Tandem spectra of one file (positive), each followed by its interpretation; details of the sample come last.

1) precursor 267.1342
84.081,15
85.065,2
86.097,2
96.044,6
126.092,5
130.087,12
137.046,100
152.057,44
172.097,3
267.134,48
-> The ion is C13H19N2O4+. A better scan would help confirm this. Observed at 21 s.

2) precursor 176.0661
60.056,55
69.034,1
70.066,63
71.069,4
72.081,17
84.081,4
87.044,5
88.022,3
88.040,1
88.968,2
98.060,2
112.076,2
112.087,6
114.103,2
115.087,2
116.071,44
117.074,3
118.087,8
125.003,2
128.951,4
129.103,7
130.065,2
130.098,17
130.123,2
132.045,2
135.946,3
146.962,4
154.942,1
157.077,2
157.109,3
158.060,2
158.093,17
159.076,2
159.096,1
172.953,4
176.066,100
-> Tentative formulas, best first: C5H10N3O4+ (52% of fragment height). Observed at 22 s.

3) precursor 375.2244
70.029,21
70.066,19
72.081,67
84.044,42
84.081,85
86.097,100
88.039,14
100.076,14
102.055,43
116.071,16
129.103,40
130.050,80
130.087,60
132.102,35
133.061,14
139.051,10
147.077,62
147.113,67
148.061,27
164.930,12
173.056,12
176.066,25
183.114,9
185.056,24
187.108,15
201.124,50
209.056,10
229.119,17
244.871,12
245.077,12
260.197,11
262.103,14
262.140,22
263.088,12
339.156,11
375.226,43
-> Likely formula C16H30N4O6 ([M+H]+, ion C16H31N4O6+). (p = 0.81). Observed at 21 s.
Peak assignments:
  m/z 375.226 C16H31N4O6+ (precursor)
  m/z 262.140 C10H20N3O5+ (C6H11NO lost)
  m/z 262.103 C9H16N3O6+ (C7H15N lost)
  m/z 260.197 C12H26N3O3+ (C4H5NO3 lost)
  m/z 245.077 C9H13N2O6+ (C7H18N2 lost)
  m/z 229.119 C10H17N2O4+ (C6H14N2O2 lost)
  m/z 201.124 C9H17N2O3+ (C7H14N2O3 lost)
  m/z 187.108 C8H15N2O3+ (C8H16N2O3 lost)
  m/z 185.056 C7H9N2O4+ (C9H22N2O2 lost)
  m/z 183.114 C9H15N2O2+ (C7H16N2O4 lost)
  m/z 176.066 C5H10N3O4+ (C11H21NO2 lost)
  m/z 173.056 C6H9N2O4+
  m/z 148.061 C5H10NO4+
  m/z 147.113 C6H15N2O2+
  m/z 147.077 C5H11N2O3+
  m/z 139.051 C6H7N2O2+
  m/z 133.061 C4H9N2O3+
  m/z 132.102 C6H14NO2+
  m/z 130.087 C6H12NO2+
  m/z 130.050 C5H8NO3+
  m/z 129.103 C6H13N2O+
  m/z 116.071 C5H10NO2+
  m/z 102.055 C4H8NO2+
  m/z 100.076 C5H10NO+
  m/z 88.039 C3H6NO2+
  m/z 86.097 C5H12N+
  m/z 84.081 C5H10N+
  m/z 84.044 C4H6NO+
  m/z 72.081 C4H10N+
  m/z 70.066 C4H8N+
  m/z 70.029 C3H4NO+
Ranked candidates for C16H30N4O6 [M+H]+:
  glutamylvalyllysine, CC(C)C(NC(=O)C(N)CCC(=O)O)C(=O)NC(CCCCN)C(=O)O: 0.22
  aspartylleucyllysine, CC(C)CC(NC(=O)C(N)CC(=O)O)C(=O)NC(CCCCN)C(=O)O: 0.04
  valylglutamyllysine, CC(C)C(N)C(=O)NC(CCC(=O)O)C(=O)NC(CCCCN)C(=O)O: 0.03
  isoleucylaspartyllysine, CCC(C)C(N)C(=O)NC(CC(=O)O)C(=O)NC(CCCCN)C(=O)O: 0.03
  other: 0.68

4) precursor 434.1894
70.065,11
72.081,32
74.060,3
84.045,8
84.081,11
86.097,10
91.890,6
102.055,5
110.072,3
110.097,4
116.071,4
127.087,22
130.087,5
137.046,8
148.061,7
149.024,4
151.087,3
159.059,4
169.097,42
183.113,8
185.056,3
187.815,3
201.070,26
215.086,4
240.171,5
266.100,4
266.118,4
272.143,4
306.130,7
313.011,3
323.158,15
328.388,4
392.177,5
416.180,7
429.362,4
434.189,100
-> Likely formula C17H31N5O4S2 ([M+H]+, ion C17H32N5O4S2+). A better scan would help confirm this. (p = 0.81). Observed at 24 s.
Peak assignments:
  m/z 434.189 C17H32N5O4S2+ (precursor)
  m/z 416.180 C17H30N5O3S2+ (H2O lost)
  m/z 323.158 C12H27N4O2S2+ (C5H5NO2 lost)
  m/z 306.130 C12H24N3O2S2+ (C5H8N2O2 lost)
  m/z 272.143 C12H22N3O2S+ (C5H10N2O2S lost)
  m/z 266.118 C9H20N3O4S+ (C8H12N2S lost)
  m/z 266.100 C9H20N3O2S2+ (C8H12N2O2 lost)
  m/z 240.171 C12H22N3O2+ (C5H10N2O2S2 lost)
  m/z 185.056 C7H9N2O4+
  m/z 183.113 C9H15N2O2+
  m/z 169.097 C8H13N2O2+
  m/z 159.059 C6H11N2OS+
  m/z 151.087 C8H11N2O+
  m/z 149.024 C8H5O3+
  m/z 148.061 C5H10NO4+
  m/z 130.087 C6H12NO2+
  m/z 127.087 C6H11N2O+
  m/z 116.071 C5H10NO2+
  m/z 110.097 C7H12N+
  m/z 110.072 C5H8N3+
  m/z 102.055 C4H8NO2+
  m/z 86.097 C5H12N+
  m/z 84.081 C5H10N+
  m/z 84.045 C4H6NO+
  m/z 74.060 C3H8NO+
  m/z 72.081 C4H10N+
  m/z 70.065 C4H8N+

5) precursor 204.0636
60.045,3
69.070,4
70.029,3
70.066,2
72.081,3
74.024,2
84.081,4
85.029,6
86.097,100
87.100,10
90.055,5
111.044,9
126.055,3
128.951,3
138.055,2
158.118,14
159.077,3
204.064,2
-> Low-mass fragments fit 111.044 C6H7O2+, 85.029 C4H5O2+. Observed at 22 s.

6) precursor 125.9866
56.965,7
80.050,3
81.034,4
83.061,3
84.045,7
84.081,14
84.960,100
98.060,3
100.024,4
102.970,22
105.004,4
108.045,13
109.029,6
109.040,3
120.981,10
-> Probably not a sample metabolite as such: calcium adduct ion, CaC3H4NO2+. (p = 0.65). Observed at 18 s.

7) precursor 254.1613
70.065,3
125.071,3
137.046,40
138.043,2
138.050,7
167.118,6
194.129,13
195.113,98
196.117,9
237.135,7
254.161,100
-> [M+H]+ of C11H19N5O2; a weak lead is Verpacamide A, NC(N)=NCCCC1NC(=O)C2CCCN2C1=O or something close to it. Class: Carboxylic acids and derivatives. (p = 0.51). Observed at 23 s.
Peak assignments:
  m/z 254.161 C11H20N5O2+ (precursor)
  m/z 237.135 C11H17N4O2+ (NH3 lost)
  m/z 195.113 C10H15N2O2+ (CH5N3 lost)
  m/z 194.129 C10H16N3O+ (CH4N2O lost)
  m/z 167.118 C9H15N2O+ (C2H5N3O lost)
  m/z 137.046 C5H5N4O+ (C6H15NO lost)
Ranked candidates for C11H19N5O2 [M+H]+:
  Verpacamide A, NC(N)=NCCCC1NC(=O)C2CCCN2C1=O: 0.51
  other: 0.49

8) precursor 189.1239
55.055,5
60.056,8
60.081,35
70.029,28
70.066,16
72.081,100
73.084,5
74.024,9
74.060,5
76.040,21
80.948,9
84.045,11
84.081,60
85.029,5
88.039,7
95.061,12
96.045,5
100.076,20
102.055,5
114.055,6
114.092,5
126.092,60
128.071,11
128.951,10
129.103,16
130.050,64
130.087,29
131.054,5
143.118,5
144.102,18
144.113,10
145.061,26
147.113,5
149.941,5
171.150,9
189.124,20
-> Likely formula C8H16N2O3 ([M+H]+, ion C8H17N2O3+). Class: Carboxylic acids and derivatives. (p = 0.74). Observed at 18 s.
Peak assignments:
  m/z 189.124 C8H17N2O3+ (precursor)
  m/z 147.113 C6H15N2O2+ (C2H2O lost)
  m/z 145.061 C5H9N2O3+ (C3H8 lost)
  m/z 144.102 C7H14NO2+ (CH3NO lost)
  m/z 143.118 C7H15N2O+ (CH2O2 lost)
  m/z 130.087 C6H12NO2+ (C2H5NO lost)
  m/z 130.050 C5H8NO3+ (C3H9N lost)
  m/z 129.103 C6H13N2O+ (C2H4O2 lost)
  m/z 128.071 C6H10NO2+ (C2H7NO lost)
  m/z 126.092 C7H12NO+ (CH5NO2 lost)
  m/z 114.092 C6H12NO+ (C2H5NO2 lost)
  m/z 114.055 C5H8NO2+ (C3H9NO lost)
  m/z 102.055 C4H8NO2+ (C4H9NO lost)
  m/z 100.076 C5H10NO+ (C3H7NO2 lost)
  m/z 96.045 C5H6NO+ (C3H11NO2 lost)
  m/z 95.061 C5H7N2+ (C3H10O3 lost)
  m/z 88.039 C3H6NO2+ (C5H11NO lost)
  m/z 85.029 C4H5O2+ (C4H12N2O lost)
  m/z 84.081 C5H10N+ (C3H7NO3 lost)
  m/z 84.045 C4H6NO+ (C4H11NO2 lost)
  m/z 76.040 C2H6NO2+ (C6H11NO lost)
  m/z 74.060 C3H8NO+ (C5H9NO2 lost)
  m/z 74.024 C2H4NO2+ (C6H13NO lost)
  m/z 72.081 C4H10N+ (C4H7NO3 lost)
  m/z 70.066 C4H8N+ (C4H9NO3 lost)
  m/z 70.029 C3H4NO+ (C5H13NO2 lost)
  m/z 60.081 C3H10N+ (C5H7NO3 lost)
  m/z 55.055 C4H7+ (C4H10N2O3 lost)
Ranked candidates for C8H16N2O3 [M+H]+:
  N-alpha-acetyllysine, CC(=O)NC(CCCCN)C(=O)O: 0.09
  CC(C)NC(=O)CCC(N)C(=O)O: 0.03
  other: 0.88

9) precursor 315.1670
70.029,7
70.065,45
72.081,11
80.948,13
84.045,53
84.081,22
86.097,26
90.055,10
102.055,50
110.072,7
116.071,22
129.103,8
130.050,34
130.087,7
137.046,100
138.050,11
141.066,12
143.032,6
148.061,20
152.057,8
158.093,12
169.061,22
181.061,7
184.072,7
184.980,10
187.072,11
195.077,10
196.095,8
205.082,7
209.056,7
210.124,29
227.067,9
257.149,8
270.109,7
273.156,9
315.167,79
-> Tentative composition C13H23N4O5+. (p = 0.90). Observed at 21 s.
Peak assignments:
  m/z 315.167 C13H23N4O5+ (precursor)
  m/z 273.156 C11H21N4O4+ (C2H2O lost)
  m/z 270.109 C11H16N3O5+ (C2H7N lost)
  m/z 257.149 C12H21N2O4+ (CH2N2O lost)
  m/z 227.067 C9H11N2O5+ (C4H12N2 lost)
  m/z 210.124 C10H16N3O2+ (C3H7NO3 lost)
  m/z 205.082 C7H13N2O5+ (C6H10N2 lost)
  m/z 195.077 C9H11N2O3+ (C4H12N2O2 lost)
  m/z 187.072 C7H11N2O4+ (C6H12N2O lost)
  m/z 184.072 C7H10N3O3+ (C6H13NO2 lost)
  m/z 181.061 C8H9N2O3+ (C5H14N2O2 lost)
  m/z 169.061 C7H9N2O3+ (C6H14N2O2 lost)
  m/z 158.093 C6H12N3O2+ (C7H11NO3 lost)
  m/z 148.061 C5H10NO4+ (C8H13N3O lost)
  m/z 141.066 C6H9N2O2+ (C7H14N2O3 lost)
  m/z 137.046 C5H5N4O+ (C8H18O4 lost)
  m/z 130.087 C6H12NO2+ (C7H11N3O3 lost)
  m/z 130.050 C5H8NO3+ (C8H15N3O2 lost)
  m/z 129.103 C6H13N2O+ (C7H10N2O4 lost)
  m/z 116.071 C5H10NO2+ (C8H13N3O3 lost)
  m/z 110.072 C5H8N3+
  m/z 102.055 C4H8NO2+
  m/z 90.055 C3H8NO2+
  m/z 86.097 C5H12N+
  m/z 84.081 C5H10N+
  m/z 84.045 C4H6NO+
  m/z 72.081 C4H10N+
  m/z 70.065 C4H8N+
  m/z 70.029 C3H4NO+

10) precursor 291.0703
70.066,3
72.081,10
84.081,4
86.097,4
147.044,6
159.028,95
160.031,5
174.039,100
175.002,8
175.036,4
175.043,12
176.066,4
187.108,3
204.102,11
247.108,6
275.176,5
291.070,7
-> [M+Na]+ of C10H12N4O5; a weak lead is Inosine, O=c1nc[nH]c2c1ncn2C1OC(CO)C(O)C1O or something close to it. (p = 0.69). Observed at 22 s.
Peak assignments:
  m/z 291.070 C10H12N4NaO5+ (precursor)
  m/z 175.036 C5H7N2O5+ (C5H5N2Na lost)
  m/z 174.039 C4H6N4O4+•
  m/z 159.028 C5H4N4NaO+ (C5H8O4 lost)
  m/z 84.081 C5H10N+
  m/z 72.081 C4H10N+
Ranked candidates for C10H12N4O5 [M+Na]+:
  Inosine, O=c1nc[nH]c2c1ncn2C1OC(CO)C(O)C1O: 0.35
  other: 0.65

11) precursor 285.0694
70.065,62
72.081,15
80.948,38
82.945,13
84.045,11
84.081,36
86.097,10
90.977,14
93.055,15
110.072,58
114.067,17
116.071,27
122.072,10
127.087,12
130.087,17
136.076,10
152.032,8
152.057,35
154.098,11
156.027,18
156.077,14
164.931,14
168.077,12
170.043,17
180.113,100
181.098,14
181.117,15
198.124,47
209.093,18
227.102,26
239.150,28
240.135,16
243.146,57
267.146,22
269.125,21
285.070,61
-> Tentative composition C9H14N2NaO7+. Observed at 19 s.

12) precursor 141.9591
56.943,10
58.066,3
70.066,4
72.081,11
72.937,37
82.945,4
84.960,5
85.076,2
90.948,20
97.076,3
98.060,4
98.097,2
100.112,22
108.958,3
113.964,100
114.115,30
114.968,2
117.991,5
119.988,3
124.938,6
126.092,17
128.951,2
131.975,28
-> Reads as inorganic or metal-containing ion. (p = 0.80). Observed at 19 s.

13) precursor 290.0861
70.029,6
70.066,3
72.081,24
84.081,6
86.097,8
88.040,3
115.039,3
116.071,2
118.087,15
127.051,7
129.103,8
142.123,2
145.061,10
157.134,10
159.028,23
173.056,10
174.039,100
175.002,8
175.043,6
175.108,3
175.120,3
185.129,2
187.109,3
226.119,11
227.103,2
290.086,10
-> Likely formula C10H13N5O4 ([M+Na]+, ion C10H13N5NaO4+). (p = 0.73). Observed at 24 s.
Peak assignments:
  m/z 290.086 C10H13N5NaO4+ (precursor)
  m/z 174.039 C5H5N5NaO+ (C5H8O3 lost)
  m/z 173.056 C6H9N2O4+ (C4H4N3Na lost)
  m/z 159.028 C5H4N4NaO+ (C5H9NO3 lost)
  m/z 145.061 C5H9N2O3+ (C5H4N3NaO lost)
  m/z 127.051 C5H7N2O2+ (C5H6N3NaO2 lost)
  m/z 84.081 C5H10N+
  m/z 72.081 C4H10N+
  m/z 70.029 C3H4NO+
Ranked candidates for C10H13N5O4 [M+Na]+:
  2'-Deoxyguanosine, N=c1nc(O)c2ncn(C3CC(O)C(CO)O3)c2[nH]1: 0.28
  Nn1cnc2c(ncn2C2CC(O)C(CO)O2)c1=O: 0.11
  Oxetanocin G, N=c1nc(O)c2ncn(C3OC(CO)C3CO)c2[nH]1: 0.04
  Nc1nc(=O)c2ncn(C3OC(CO)CC3O)c2[nH]1: 0.03
  other: 0.54

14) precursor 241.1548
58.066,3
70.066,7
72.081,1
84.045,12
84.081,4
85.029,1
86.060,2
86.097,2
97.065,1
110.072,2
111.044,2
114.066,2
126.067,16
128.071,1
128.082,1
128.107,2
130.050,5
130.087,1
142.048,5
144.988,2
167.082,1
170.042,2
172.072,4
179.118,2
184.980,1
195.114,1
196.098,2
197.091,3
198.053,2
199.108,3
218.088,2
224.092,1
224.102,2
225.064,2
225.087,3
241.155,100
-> Tentative composition C12H21N2O3+. A better scan would help confirm this. (p = 0.78). Observed at 20 s.
Peak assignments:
  m/z 241.155 C12H21N2O3+ (precursor)
  m/z 199.108 C9H15N2O3+ (C3H6 lost)
  m/z 196.098 C10H14NO3+ (C2H7N lost)
  m/z 195.114 C10H15N2O2+ (C2H6O lost)
  m/z 179.118 C10H15N2O+ (C2H6O2 lost)
  m/z 167.082 C8H11N2O2+ (C4H10O lost)
  m/z 130.087 C6H12NO2+ (C6H9NO lost)
  m/z 130.050 C5H8NO3+ (C7H13N lost)
  m/z 128.107 C7H14NO+ (C5H7NO2 lost)
  m/z 111.044 C6H7O2+ (C6H14N2O lost)
  m/z 97.065 C6H9O+ (C6H12N2O2 lost)
  m/z 86.097 C5H12N+ (C7H9NO3 lost)
  m/z 86.060 C4H8NO+ (C8H13NO2 lost)
  m/z 85.029 C4H5O2+ (C8H16N2O lost)
  m/z 84.081 C5H10N+ (C7H11NO3 lost)
  m/z 84.045 C4H6NO+ (C8H15NO2 lost)
  m/z 72.081 C4H10N+ (C8H11NO3 lost)
  m/z 70.066 C4H8N+ (C8H13NO3 lost)
  m/z 58.066 C3H8N+ (C9H13NO3 lost)

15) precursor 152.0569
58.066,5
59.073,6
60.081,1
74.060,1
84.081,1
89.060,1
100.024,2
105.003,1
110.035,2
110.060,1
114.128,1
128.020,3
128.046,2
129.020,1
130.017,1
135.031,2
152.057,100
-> The ion is C5H6N5O+. Observed at 23 s.

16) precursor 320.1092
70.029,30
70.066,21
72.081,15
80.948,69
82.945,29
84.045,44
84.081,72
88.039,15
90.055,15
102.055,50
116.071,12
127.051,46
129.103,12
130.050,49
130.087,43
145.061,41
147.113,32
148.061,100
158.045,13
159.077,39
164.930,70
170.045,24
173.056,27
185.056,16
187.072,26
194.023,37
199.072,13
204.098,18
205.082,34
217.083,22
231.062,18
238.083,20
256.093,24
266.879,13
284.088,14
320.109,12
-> [M+H]+ of C11H17N3O8; a weak lead is Asp-Gly-Glu, NC(CC(=O)O)C(=O)NCC(=O)NC(CCC(=O)O)C(=O)O or something close to it. (p = 0.60). Observed at 18 s.
Peak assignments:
  m/z 320.109 C11H18N3O8+ (precursor)
  m/z 284.088 C11H14N3O6+ (2 H2O lost)
  m/z 256.093 C10H14N3O5+ (CH2O2 + H2O lost)
  m/z 238.083 C10H12N3O4+ (CH6O4 lost)
  m/z 231.062 C8H11N2O6+ (C3H7NO2 lost)
  m/z 217.083 C8H13N2O5+ (C3H5NO3 lost)
  m/z 205.082 C7H13N2O5+ (C4H5NO3 lost)
  m/z 204.098 C7H14N3O4+ (C4H4O4 lost)
  m/z 199.072 C8H11N2O4+ (C3H7NO4 lost)
  m/z 187.072 C7H11N2O4+ (C4H7NO4 lost)
  m/z 185.056 C7H9N2O4+ (C4H9NO4 lost)
  m/z 173.056 C6H9N2O4+ (C5H9NO4 lost)
  m/z 170.045 C7H8NO4+ (C4H10N2O4 lost)
  m/z 159.077 C6H11N2O3+ (C5H7NO5 lost)
  m/z 158.045 C6H8NO4+ (C5H10N2O4 lost)
  m/z 148.061 C5H10NO4+ (C6H8N2O4 lost)
  m/z 147.113 C6H15N2O2+ (C5H3NO6 lost)
  m/z 145.061 C5H9N2O3+ (C6H9NO5 lost)
  m/z 130.087 C6H12NO2+ (C5H6N2O6 lost)
  m/z 130.050 C5H8NO3+ (C6H10N2O5 lost)
  m/z 129.103 C6H13N2O+ (C5H5NO7 lost)
  m/z 127.051 C5H7N2O2+ (C6H11NO6 lost)
  m/z 116.071 C5H10NO2+
  m/z 102.055 C4H8NO2+
  m/z 90.055 C3H8NO2+
  m/z 88.039 C3H6NO2+
  m/z 84.081 C5H10N+
  m/z 84.045 C4H6NO+
  m/z 72.081 C4H10N+
  m/z 70.066 C4H8N+
  m/z 70.029 C3H4NO+
Ranked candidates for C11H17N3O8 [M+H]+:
  Asp-Gly-Glu, NC(CC(=O)O)C(=O)NCC(=O)NC(CCC(=O)O)C(=O)O: 0.60
  Gly-Asp-Glu, NCC(=O)NC(CC(=O)O)C(=O)NC(CCC(=O)O)C(=O)O: 0.03
  other: 0.37

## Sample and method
Sample origin: Mus musculus
Acquired on: Q Exactive
Material: feces
Treatment: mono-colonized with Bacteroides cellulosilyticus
Title: Mono-Colonized GF Reporter Mice
